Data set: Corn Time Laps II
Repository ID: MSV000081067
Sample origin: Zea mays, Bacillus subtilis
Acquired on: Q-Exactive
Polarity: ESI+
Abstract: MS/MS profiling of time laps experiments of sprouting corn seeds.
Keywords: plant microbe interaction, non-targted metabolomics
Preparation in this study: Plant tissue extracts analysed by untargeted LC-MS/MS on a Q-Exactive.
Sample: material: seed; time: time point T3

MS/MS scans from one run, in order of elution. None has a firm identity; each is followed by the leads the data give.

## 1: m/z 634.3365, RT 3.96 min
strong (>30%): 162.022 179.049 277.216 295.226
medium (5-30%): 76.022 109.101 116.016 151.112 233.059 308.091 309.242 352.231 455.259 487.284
Tentative composition C29H52N3O10S+. (p = 0.59).
Assigned peaks: 487.284 = C24H43N2O6S+ | 309.242 = C19H33O3+ | 295.226 = C18H31O3+ | 277.216 = C18H29O2+ | 162.022 = C5H8NO3S+ | 151.112 = C10H15O+ | 116.016 = C4H6NOS+ | 109.101 = C8H13+ | 76.022 = C2H6NS+
Structure candidates for C29H51N3O10S [M+H]+, most likely first: CCCCCC(O)C(CC(=O)CCCCCCCCC(=O)OC)SCC(NC(=O)CCC(N)C(=O)O)C(=O)NCC(=O)O (in silico) 0.08 | CCCCCCC(=O)CC(SCC(NC(=O)CCC(N)C(=O)O)C(=O)NCC(=O)O)C(O)CCCCCCCC(=O)OC (in silico) 0.04 | something else 0.88

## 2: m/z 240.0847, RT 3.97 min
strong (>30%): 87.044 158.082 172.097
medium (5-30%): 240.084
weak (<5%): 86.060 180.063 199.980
C9H15NNaO5+; most likely C9H15NO5 as [M+Na]+. No structure assigned. Another ion of the same compound would help confirm this. (p = 0.88).
Assigned peaks: 240.084 = precursor | 172.097 = C8H14NO3+ | 158.082 = C7H12NO3+ | 87.044 = C4H7O2+

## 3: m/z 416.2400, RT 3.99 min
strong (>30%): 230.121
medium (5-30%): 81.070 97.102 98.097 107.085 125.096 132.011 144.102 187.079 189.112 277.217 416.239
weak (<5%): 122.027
Low-mass fragments fit 144.102 C7H14NO2+, 125.096 C8H13O+, 107.085 C8H11+, 98.097 C6H12N+, 97.102 C7H13+, 81.070 C6H9+.

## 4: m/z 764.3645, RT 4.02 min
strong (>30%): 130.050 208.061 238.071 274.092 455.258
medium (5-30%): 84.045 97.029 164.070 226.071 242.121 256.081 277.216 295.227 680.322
Low-mass fragments fit 130.050 C5H8NO3+, 97.029 C5H5O2+, 84.045 C4H6NO+.

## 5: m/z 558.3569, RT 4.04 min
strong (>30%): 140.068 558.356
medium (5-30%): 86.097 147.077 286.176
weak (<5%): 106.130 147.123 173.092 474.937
Low-mass fragments fit 173.092 C7H13N2O3+, 147.077 C5H11N2O3+, 86.097 C5H12N+. Often a marker: 86.097 (leucine or isoleucine immonium); isomers are possible.

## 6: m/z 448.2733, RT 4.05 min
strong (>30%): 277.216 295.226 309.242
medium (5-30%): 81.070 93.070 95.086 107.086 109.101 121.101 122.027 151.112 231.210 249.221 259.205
Tentative composition C22H42NO6S+. (p = 0.56).
Assigned peaks: 309.242 = C19H33O3+ | 295.226 = C18H31O3+ | 277.216 = C18H29O2+ | 249.221 = C17H29O+ | 231.210 = C17H27+ | 151.112 = C10H15O+ | 122.027 = C3H8NO2S+ | 121.101 = C9H13+ | 109.101 = C8H13+ | 107.086 = C8H11+ | 95.086 = C7H11+ | 93.070 = C7H9+ | 81.070 = C6H9+

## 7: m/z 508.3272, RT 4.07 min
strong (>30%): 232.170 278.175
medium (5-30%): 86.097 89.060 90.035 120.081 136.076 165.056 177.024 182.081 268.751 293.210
Tentative composition C28H46NO7+. This scan alone may not settle the call. (p = 0.73).
Assigned peaks: 293.210 = C18H29O3+ | 278.175 = C16H24NO3+ | 232.170 = C15H22NO+ | 182.081 = C9H12NO3+ | 165.056 = C9H9O3+ | 136.076 = C8H10NO+ | 120.081 = C8H10N+ | 86.097 = C5H12N+

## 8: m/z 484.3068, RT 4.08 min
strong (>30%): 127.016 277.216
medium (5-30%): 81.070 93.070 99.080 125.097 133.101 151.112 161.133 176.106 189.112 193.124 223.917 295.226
Low-mass fragments fit 161.133 C12H17+, 133.101 C10H13+, 125.097 C8H13O+, 93.070 C7H9+, 81.070 C6H9+.

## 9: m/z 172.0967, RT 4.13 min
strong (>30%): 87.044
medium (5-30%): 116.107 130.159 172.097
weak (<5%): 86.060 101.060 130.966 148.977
The ion is C8H14NO3+. This scan alone may not settle the call. (p = 0.97).
Assigned peaks: 172.097 = precursor | 116.107 = C6H14NO+ | 87.044 = C4H7O2+

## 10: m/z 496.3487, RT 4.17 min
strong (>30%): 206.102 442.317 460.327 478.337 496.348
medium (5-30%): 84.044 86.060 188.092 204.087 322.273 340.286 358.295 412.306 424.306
C24H50NO9+; most likely C24H49NO9 as [M+H]+. No structure assigned. (p = 0.81).
Assigned peaks: 496.348 = precursor | 478.337 = C24H48NO8+ | 460.327 = C24H46NO7+ | 442.317 = C24H44NO6+ | 424.306 = C24H42NO5+ | 412.306 = C23H42NO5+ | 358.295 = C20H40NO4+ | 206.102 = C8H16NO5+ | 204.087 = C8H14NO5+ | 188.092 = C8H14NO4+ | 86.060 = C4H8NO+ | 84.044 = C4H6NO+

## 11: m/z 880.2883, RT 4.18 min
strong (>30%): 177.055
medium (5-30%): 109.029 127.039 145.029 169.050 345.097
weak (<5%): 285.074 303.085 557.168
[M+NH4]+ of C40H46O21; a weak lead is COc1cc(C=CC(=O)OCC2OC(COC(C)=O)(OC3OC(COC(C)=O)C(O)C(OC(C)=O)C3OC(C)=O)C(OC(=O)C=Cc3ccc(O)c(OC)c3)C2O)ccc1O or something close to it. (p = 0.53).
Assigned peaks: 345.097 = C18H17O7+ | 303.085 = C16H15O6+ | 177.055 = C10H9O3+ | 169.050 = C8H9O4+ | 145.029 = C9H5O2+ | 127.039 = C6H7O3+ | 109.029 = C6H5O2+
Structure candidates for C40H46O21 [M+NH4]+, most likely first: COc1cc(C=CC(=O)OCC2OC(COC(C)=O)(OC3OC(COC(C)=O)C(OC(C)=O)C(O)C3OC(C)=O)C(OC(=O)C=Cc3ccc(O)c(OC)c3)C2O)ccc1O 0.30 | COc1cc(C=CC(=O)OCC2OC(COC(C)=O)(OC3OC(COC(C)=O)C(O)C(OC(C)=O)C3OC(C)=O)C(OC(=O)C=Cc3ccc(O)c(OC)c3)C2O)ccc1O 0.19 | COc1cc(C=CC(=O)OCC2OC(COC(C)=O)(OC3OC(COC(C)=O)C(OC(C)=O)C(OC(C)=O)C3O)C(OC(=O)C=Cc3ccc(O)c(OC)c3)C2O)ccc1O 0.09 | something else 0.42

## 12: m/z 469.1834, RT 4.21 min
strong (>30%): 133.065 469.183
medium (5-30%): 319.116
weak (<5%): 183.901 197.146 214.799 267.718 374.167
Tentative composition C24H30NaO8+. (p = 0.51).
Assigned peaks: 469.183 = precursor | 319.116 = C15H20NaO6+ | 133.065 = C9H9O+

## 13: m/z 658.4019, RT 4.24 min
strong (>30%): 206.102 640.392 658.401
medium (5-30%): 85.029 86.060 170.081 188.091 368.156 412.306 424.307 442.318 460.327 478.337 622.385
Precursor loses H2O to 640.392, C6H12O6 to 478.337. Low-mass fragments fit 86.060 C4H8NO+, 85.029 C4H5O2+.

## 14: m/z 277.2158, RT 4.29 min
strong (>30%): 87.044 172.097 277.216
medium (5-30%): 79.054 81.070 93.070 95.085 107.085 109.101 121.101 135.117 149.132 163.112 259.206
The ion is C18H29O2+. (p = 1.00).
Assigned peaks: 277.216 = precursor | 259.206 = C18H27O+ | 163.112 = C11H15O+ | 149.132 = C11H17+ | 135.117 = C10H15+ | 121.101 = C9H13+ | 109.101 = C8H13+ | 107.085 = C8H11+ | 95.085 = C7H11+ | 93.070 = C7H9+ | 87.044 = C4H7O2+ | 81.070 = C6H9+ | 79.054 = C6H7+

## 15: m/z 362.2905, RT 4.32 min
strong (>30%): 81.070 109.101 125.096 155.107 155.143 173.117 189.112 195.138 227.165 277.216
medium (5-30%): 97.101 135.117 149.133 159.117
A weak lead: FA 19:1;O3, C19H36O5, [M+NH4]+. (p = 0.69).
Assigned peaks: 277.216 = C18H29O2+ | 195.138 = C12H19O2+ | 189.112 = C9H17O4+ | 173.117 = C9H17O3+ | 159.117 = C12H15+ | 155.143 = C10H19O+ | 155.107 = C9H15O2+ | 149.133 = C11H17+ | 135.117 = C10H15+ | 125.096 = C8H13O+ | 109.101 = C8H13+ | 97.101 = C7H13+ | 81.070 = C6H9+

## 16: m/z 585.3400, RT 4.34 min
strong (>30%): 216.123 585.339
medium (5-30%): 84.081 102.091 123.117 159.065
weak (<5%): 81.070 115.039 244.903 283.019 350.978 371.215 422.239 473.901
Tentative composition C29H49N2O10+. (p = 0.58).
Assigned peaks: 585.339 = precursor | 216.123 = C10H18NO4+ | 159.065 = C7H11O4+ | 123.117 = C9H15+ | 102.091 = C5H12NO+ | 84.081 = C5H10N+ | 81.070 = C6H9+

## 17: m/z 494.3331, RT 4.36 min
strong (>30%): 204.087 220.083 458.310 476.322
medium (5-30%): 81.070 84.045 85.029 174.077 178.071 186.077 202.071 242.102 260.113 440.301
Tentative composition C24H48NO9+. This scan alone may not settle the call. (p = 0.69).
Assigned peaks: 476.322 = C24H46NO8+ | 458.310 = C24H44NO7+ | 440.301 = C24H42NO6+ | 260.113 = C11H18NO6+ | 242.102 = C11H16NO5+ | 220.083 = C8H14NO6+ | 204.087 = C8H14NO5+ | 202.071 = C8H12NO5+ | 186.077 = C8H12NO4+ | 178.071 = C6H12NO5+ | 174.077 = C7H12NO4+ | 85.029 = C4H5O2+ | 84.045 = C4H6NO+ | 81.070 = C6H9+

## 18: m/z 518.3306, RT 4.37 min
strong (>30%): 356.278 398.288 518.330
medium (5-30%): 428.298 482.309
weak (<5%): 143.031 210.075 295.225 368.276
Precursor loses 2 H2O to 482.309, C6H10O5 to 356.278. Tentative formulas, best first: C24H49NNaO9+ (score 0.11, explains 84%).

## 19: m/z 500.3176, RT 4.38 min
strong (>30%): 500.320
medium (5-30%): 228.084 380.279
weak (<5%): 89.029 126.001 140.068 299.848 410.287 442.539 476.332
C24H47NNaO8+; most likely C24H47NO8 as [M+Na]+. No structure assigned. Another ion of the same compound would help confirm this. (p = 0.89).
Assigned peaks: 500.320 = precursor | 410.287 = C21H41NNaO5+ | 380.279 = C22H38NO4+ | 228.084 = C8H15NNaO5+ | 140.068 = C5H11NNaO2+

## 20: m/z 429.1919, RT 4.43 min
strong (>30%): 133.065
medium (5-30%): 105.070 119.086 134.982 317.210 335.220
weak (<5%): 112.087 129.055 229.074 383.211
Tentative composition C24H29O7+. (p = 0.88).
Assigned peaks: 133.065 = C9H9O+ | 119.086 = C9H11+ | 105.070 = C8H9+

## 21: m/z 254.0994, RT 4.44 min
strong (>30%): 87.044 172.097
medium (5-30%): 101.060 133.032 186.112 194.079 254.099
Tentatively 2-[acetyl(2-acetyloxyethyl)amino]ethyl acetate, CC(=O)OCCN(CCOC(C)=O)C(C)=O (C10H17NO5, [M+Na]+). Class: Carboxylic acids and derivatives. (p = 0.65).
Assigned peaks: 254.099 = precursor | 194.079 = C8H13NNaO3+ | 186.112 = C9H16NO3+ | 172.097 = C8H14NO3+ | 101.060 = C5H9O2+ | 87.044 = C4H7O2+
Structure candidates for C10H17NO5 [M+Na]+, most likely first: 2-[acetyl(2-acetyloxyethyl)amino]ethyl acetate, CC(=O)OCCN(CCOC(C)=O)C(C)=O 0.65 | something else 0.35

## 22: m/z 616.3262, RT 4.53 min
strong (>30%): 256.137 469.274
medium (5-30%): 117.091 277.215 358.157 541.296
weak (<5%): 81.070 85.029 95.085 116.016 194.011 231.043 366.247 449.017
Tentative composition C29H50N3O9S+. This scan alone may not settle the call. (p = 0.67).
Assigned peaks: 541.296 = C27H45N2O7S+ | 469.274 = C24H41N2O5S+ | 358.157 = C16H26N2O5S+• | 277.215 = C18H29O2+ | 256.137 = C13H22NO2S+ | 117.091 = C6H13O2+ | 81.070 = C6H9+

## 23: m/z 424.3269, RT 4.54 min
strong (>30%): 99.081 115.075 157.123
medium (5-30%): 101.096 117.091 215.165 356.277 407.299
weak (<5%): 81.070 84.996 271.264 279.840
Tentatively C=CCOCC(C)OCC(C)OCC(C)OCC(C)OCC(C)OCC(C)O (C21H42O7, [M+NH4]+). (p = 0.62).
Assigned peaks: 407.299 = C21H43O7+ | 157.123 = C9H17O2+ | 117.091 = C6H13O2+ | 115.075 = C6H11O2+ | 101.096 = C6H13O+ | 99.081 = C6H11O+ | 81.070 = C6H9+
Structure candidates for C21H42O7 [M+NH4]+, most likely first: C=CCOCC(C)OCC(C)OCC(C)OCC(C)OCC(C)OCC(C)O 0.62 | something else 0.38

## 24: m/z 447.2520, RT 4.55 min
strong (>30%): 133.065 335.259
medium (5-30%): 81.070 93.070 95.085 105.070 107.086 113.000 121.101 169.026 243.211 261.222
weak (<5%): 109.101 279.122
Tentative composition C22H40O7P+. (p = 0.54).
Assigned peaks: 335.259 = C21H35O3+ | 261.222 = C18H29O+ | 243.211 = C18H27+ | 169.026 = C4H10O5P+ | 133.065 = C9H9O+ | 121.101 = C9H13+ | 113.000 = CH6O4P+ | 107.086 = C8H11+ | 105.070 = C8H9+ | 95.085 = C7H11+ | 93.070 = C7H9+ | 81.070 = C6H9+
Structure candidates for C22H39O7P [M+H]+, most likely first: CCC=CCC=CCC=CCCCCCCCC(=O)OCC(O)COP(=O)(O)OC (in silico) 0.17 | something else 0.83

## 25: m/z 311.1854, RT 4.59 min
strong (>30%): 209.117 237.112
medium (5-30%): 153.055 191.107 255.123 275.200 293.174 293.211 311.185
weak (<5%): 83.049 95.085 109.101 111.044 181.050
C17H27O5+; most likely C17H26O5 as [M+H]+. No structure assigned. (p = 0.86).
Assigned peaks: 311.185 = precursor | 293.174 = C17H25O4+ | 255.123 = C13H19O5+ | 237.112 = C13H17O4+ | 209.117 = C12H17O3+ | 191.107 = C12H15O2+ | 181.050 = C9H9O4+ | 153.055 = C8H9O3+ | 111.044 = C6H7O2+

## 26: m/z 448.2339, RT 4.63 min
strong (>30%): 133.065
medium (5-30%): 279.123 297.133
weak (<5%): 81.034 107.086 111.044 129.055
C24H34NO7+; most likely C24H30O7 as [M+NH4]+. No structure assigned. (p = 0.90).
Assigned peaks: 297.133 = C15H21O6+ | 279.123 = C15H19O5+ | 133.065 = C9H9O+ | 129.055 = C6H9O3+

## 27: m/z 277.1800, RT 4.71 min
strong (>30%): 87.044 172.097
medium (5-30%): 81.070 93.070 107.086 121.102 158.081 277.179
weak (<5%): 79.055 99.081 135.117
Tentative composition C17H25O3+. The call may need more than this one scan. Some main peaks are unassigned, so the spectrum may be mixed.

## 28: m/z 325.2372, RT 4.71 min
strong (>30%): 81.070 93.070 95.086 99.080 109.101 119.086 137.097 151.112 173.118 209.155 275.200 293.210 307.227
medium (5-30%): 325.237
A weak lead: FA 18:3;O2 methyl ester, C19H32O4, [M+H]+. (p = 0.50).
Assigned peaks: 325.237 = precursor | 307.227 = C19H31O3+ | 293.210 = C18H29O3+ | 275.200 = C18H27O2+ | 209.155 = C13H21O2+ | 173.118 = C9H17O3+ | 151.112 = C10H15O+ | 137.097 = C9H13O+ | 119.086 = C9H11+ | 109.101 = C8H13+ | 99.080 = C6H11O+ | 95.086 = C7H11+ | 93.070 = C7H9+ | 81.070 = C6H9+

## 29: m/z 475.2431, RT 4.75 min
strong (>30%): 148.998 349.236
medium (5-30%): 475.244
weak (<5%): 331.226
Tentative composition C21H41NaO8P+. (p = 0.52).
Assigned peaks: 475.244 = precursor | 349.236 = C19H34NaO4+ | 148.998 = C2H7NaO4P+
